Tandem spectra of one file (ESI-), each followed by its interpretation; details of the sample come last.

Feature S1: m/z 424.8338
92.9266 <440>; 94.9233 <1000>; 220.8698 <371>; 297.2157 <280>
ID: Likely inorganic or metal-containing ion. RT 1216 s. Collision energy 25.

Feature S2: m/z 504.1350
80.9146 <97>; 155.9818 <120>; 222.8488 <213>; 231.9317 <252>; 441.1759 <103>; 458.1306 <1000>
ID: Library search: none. Formula: undetermined. RT 1218 s. Collision energy 25.

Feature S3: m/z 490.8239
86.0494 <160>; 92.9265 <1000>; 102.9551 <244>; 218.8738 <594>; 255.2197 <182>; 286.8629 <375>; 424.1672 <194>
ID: Likely inorganic or metal-containing ion. RT 1224 s. Collision energy 25.

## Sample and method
Source: Homo sapiens
Mass spectrometer: Thermo Q Exactive Orbitrap
Run details: method: negative ion mode; genotype: STBD1 knockdown (shSTBD1); medium: DMEM with 10% fetal bovine serum; material: renal cancer cells; strain: RCC4; extract: methanol-chloroform lipid extraction
Title: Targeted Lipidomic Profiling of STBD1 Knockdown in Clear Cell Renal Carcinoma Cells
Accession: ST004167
